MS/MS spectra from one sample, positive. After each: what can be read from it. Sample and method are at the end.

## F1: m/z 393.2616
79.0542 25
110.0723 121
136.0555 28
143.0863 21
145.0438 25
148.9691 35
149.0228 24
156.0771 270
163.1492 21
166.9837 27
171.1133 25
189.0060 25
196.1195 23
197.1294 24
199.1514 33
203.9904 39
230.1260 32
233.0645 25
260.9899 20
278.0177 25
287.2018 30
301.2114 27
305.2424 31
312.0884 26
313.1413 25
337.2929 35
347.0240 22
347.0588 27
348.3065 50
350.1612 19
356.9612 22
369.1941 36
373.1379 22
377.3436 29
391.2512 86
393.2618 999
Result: By mass alone: 163.1492 C12H19+, 143.0863 C11H11+, 79.0542 C6H7+. Retention time: 469 s.

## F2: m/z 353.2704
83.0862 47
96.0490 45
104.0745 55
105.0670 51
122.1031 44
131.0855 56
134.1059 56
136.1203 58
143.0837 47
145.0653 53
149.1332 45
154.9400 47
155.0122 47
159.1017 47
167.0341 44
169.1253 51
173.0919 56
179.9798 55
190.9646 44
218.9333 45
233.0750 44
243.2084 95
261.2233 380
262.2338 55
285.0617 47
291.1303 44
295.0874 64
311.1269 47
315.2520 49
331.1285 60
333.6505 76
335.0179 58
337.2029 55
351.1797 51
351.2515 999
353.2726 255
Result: By mass alone: 131.0855 C10H11+. Retention time: 469 s.

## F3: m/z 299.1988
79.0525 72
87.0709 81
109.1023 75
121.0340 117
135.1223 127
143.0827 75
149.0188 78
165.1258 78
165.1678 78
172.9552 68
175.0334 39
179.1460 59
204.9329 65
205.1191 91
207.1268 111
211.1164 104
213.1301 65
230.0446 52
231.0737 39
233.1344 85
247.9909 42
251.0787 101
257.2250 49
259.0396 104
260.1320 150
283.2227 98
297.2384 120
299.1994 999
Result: The ion is C18H28NaO2+. Another ion of the same compound would help confirm this. Retention time: 556 s.

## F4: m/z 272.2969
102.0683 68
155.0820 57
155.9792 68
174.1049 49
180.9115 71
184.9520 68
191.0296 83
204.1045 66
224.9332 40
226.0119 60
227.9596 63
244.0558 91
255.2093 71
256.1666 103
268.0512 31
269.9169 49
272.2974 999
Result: Tentative composition C17H38NO+. Possibly formed in the source. Retention time: 463 s.

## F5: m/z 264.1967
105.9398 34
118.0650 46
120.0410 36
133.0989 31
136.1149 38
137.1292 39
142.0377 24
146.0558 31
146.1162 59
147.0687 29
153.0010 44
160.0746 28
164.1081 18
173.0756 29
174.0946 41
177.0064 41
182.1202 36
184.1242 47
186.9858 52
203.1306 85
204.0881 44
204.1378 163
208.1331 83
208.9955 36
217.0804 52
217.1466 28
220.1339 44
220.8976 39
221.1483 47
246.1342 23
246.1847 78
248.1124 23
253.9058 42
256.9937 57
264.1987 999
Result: Ranked ion formulas (unconfirmed): C16H26NO2+ (41% of fragment height). Top candidate: [M+H]+ of C16H25NO2. Under C16H26NO2+: assigned ions: 246.1847 C16H24NO+, 220.1339 C13H18NO2+, 208.1331 C12H18NO2+, 204.1378 C13H18NO+, 164.1081 C10H14NO+, 118.0650 C8H8N+. Neutral losses: C4H8 to 208.1331. Retention time: 501 s.

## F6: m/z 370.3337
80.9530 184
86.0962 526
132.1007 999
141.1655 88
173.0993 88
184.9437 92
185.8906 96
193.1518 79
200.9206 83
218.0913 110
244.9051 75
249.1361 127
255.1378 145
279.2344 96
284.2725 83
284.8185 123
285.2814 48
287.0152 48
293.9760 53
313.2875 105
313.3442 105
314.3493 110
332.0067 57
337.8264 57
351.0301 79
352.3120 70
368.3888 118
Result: Tentative composition C22H44NO3+. This scan alone may not settle the call. Retention time: 636 s.

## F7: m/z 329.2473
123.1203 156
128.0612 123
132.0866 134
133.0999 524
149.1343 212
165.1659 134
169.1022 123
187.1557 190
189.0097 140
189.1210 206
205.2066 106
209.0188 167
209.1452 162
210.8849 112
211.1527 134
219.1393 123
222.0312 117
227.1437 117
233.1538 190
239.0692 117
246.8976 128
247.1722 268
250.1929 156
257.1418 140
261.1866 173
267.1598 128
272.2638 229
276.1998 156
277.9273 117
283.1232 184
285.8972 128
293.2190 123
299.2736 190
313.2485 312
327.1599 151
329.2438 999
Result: The ion is C20H34NaO2+. Another ion of the same compound would help confirm this. Much of the strong signal is not assigned to this ion. Retention time: 631 s.

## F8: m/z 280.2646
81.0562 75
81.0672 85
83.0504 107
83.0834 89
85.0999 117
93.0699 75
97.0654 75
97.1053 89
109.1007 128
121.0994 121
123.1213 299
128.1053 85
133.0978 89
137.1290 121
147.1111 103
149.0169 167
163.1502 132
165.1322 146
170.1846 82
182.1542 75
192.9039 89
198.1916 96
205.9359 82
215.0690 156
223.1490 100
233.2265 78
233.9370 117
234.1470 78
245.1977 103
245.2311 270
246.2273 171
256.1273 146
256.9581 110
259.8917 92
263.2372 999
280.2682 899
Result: Ranked ion formulas (unconfirmed): C18H34NO+ (17% of fragment height). Neutral losses: NH3 to 263.2372. By mass alone: 109.1007 C8H13+, 97.0654 C6H9O+, 93.0699 C7H9+. Retention time: 567 s.

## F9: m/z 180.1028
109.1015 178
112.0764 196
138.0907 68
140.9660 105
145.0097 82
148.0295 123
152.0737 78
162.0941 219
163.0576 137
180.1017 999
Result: C10H14NO2+; most likely C10H13NO2 as [M+H]+. No structure assigned. Retention time: 451 s.

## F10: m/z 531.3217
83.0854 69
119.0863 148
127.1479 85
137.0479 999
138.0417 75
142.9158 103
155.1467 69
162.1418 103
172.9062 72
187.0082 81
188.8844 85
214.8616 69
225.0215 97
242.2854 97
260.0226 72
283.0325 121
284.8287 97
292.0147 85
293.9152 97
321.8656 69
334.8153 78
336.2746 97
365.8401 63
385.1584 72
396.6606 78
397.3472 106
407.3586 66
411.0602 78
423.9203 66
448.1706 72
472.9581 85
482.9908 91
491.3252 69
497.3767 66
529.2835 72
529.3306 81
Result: By mass alone: 127.1479 C9H19+, 119.0863 C9H11+, 83.0854 C6H11+. Retention time: 529 s.

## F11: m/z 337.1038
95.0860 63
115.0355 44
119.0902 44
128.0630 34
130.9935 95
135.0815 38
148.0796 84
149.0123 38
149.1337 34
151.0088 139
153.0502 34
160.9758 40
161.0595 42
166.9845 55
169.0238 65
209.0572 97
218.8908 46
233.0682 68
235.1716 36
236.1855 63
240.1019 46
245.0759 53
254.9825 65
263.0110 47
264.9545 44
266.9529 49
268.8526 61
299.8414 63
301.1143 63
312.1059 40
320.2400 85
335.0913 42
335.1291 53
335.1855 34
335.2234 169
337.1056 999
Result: By mass alone: 169.0238 C6H5N2O4+, 135.0815 C9H11O+, 95.0860 C7H11+. Retention time: 453 s.

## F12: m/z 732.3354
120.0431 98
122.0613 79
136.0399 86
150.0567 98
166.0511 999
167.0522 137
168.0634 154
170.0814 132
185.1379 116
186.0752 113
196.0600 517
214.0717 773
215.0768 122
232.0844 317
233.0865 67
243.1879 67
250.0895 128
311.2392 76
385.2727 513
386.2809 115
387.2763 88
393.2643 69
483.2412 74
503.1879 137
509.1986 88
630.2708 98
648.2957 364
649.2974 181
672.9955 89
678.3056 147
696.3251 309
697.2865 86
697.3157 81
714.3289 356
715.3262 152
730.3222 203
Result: Tentative composition C32H56NNaO14P+. Another ion of the same compound would help confirm this. Estimated probability 0.68. Retention time: 466 s.
Fragment ions: 120.0431 = C5H7NNaO+ | 122.0613 = C7H8NO+ | 136.0399 = C7H6NO2+ | 166.0511 = C8H8NO3+ | 168.0634 = C6H11NNaO3+ | 170.0814 = C8H12NO3+ | 186.0752 = C6H13NNaO4+ | 196.0600 = C9H10NO4+ | 214.0717 = C9H12NO5+ | 250.0895 = C7H17NNaO7+ | 311.2392 = C22H31O+ | 630.2708 = C29H45NO12P+

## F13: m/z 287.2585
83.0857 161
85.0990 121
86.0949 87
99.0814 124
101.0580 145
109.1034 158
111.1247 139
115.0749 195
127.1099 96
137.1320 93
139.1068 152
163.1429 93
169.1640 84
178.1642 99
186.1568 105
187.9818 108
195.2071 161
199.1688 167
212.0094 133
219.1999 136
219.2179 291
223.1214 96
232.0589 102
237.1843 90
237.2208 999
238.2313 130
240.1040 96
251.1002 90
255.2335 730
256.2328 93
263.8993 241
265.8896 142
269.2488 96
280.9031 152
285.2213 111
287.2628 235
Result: Tentative composition C17H35O3+. Retention time: 560 s.

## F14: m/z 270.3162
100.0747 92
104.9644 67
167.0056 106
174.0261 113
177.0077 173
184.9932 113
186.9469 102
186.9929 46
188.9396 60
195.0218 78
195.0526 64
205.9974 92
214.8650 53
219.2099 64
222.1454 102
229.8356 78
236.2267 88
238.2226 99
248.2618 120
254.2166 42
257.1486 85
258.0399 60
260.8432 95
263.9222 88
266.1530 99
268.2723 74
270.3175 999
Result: Tentative composition C18H40N+. Retention time: 574 s.

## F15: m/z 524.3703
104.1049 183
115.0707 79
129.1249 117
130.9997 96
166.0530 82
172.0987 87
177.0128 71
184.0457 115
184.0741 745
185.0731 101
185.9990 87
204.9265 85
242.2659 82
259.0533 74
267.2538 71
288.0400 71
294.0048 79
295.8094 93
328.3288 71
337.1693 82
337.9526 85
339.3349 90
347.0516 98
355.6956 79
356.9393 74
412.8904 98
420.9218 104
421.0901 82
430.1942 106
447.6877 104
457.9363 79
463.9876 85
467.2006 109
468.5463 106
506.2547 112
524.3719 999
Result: Tentative composition C26H55NO7P+. Retention time: 545 s.

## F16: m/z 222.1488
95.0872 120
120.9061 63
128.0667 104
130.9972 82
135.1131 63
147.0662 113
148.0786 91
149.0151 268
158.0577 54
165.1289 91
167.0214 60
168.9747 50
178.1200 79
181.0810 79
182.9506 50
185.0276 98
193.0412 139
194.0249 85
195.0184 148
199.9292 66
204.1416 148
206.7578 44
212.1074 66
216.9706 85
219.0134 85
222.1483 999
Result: Tentative composition C13H20NO2+. Retention time: 433 s.

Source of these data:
Organism: Mus musculus
MS platform: maXis
Material: liver
Treatment: poly I:C, no Streptococcus
Data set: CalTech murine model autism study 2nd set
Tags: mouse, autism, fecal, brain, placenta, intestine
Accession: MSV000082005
